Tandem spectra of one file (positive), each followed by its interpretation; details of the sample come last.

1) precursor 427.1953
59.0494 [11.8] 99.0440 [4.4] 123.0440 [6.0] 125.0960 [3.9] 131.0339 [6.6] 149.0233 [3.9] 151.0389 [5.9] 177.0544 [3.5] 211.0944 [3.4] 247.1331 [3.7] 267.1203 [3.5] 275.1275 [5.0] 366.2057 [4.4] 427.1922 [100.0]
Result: Ion formula probably C19H32NaO9+. A better scan would help confirm this. It comes off at 4.3 min.
Annotated peaks: 59.0494 C3H7O+ | 99.0440 C5H7O2+ | 123.0440 C7H7O2+ | 125.0960 C8H13O+ | 131.0339 C5H7O4+ | 149.0233 C8H5O3+ | 151.0389 C8H7O3+ | 177.0544 C10H9O3+ | 211.0944 C9H16NaO4+ | 267.1203 C12H20NaO5+ | 275.1275 C16H19O4+ | 427.1922 C19H32NaO9+ precursor

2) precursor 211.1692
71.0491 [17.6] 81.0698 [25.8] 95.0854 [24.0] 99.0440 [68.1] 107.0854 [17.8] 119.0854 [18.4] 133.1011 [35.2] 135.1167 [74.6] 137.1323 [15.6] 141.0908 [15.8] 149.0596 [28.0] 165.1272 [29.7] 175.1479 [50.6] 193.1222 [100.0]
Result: C13H23O2+; most likely C13H22O2 as [M+H]+. No structure assigned. It comes off at 4.3 min.
Annotated peaks: 71.0491 C4H7O+ | 81.0698 C6H9+ | 95.0854 C7H11+ | 99.0440 C5H7O2+ | 107.0854 C8H11+ | 133.1011 C10H13+ loss of C3H10O2 | 135.1167 C10H15+ loss of C3H8O2 | 137.1323 C10H17+ loss of C3H6O2 | 141.0908 C8H13O2+ loss of C5H10 | 165.1272 C11H17O+ loss of C2H6O | 175.1479 C13H19+ loss of 2 H2O

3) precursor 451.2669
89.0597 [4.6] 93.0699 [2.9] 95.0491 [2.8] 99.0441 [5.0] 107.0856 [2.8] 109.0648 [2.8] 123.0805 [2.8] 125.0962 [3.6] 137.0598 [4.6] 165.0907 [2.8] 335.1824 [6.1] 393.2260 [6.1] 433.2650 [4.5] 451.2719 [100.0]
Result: Fragments with one fitting formula: 137.0598 C8H9O2+, 125.0962 C8H13O+, 123.0805 C8H11O+, 109.0648 C7H9O+, 107.0856 C8H11+, 99.0441 C5H7O2+, 95.0491 C6H7O+, 93.0699 C7H9+, 89.0597 C4H9O2+. Possible markers: 89.0597 (polyethylene glycol unit). Formula candidates: C23H40NaO7+ (score 0.13, explains 94%). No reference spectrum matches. It comes off at 4.3 min.

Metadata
Source given for the study: built environment
Acquired on: Q Exactive
Study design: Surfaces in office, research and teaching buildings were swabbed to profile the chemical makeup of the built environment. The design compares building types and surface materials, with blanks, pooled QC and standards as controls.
Surface location: Male Statue
Material: wood surface swab
Method: C18 positive ESI Q Exactive Plus
Setting: teaching building
Extract: 50% ethanol
Project: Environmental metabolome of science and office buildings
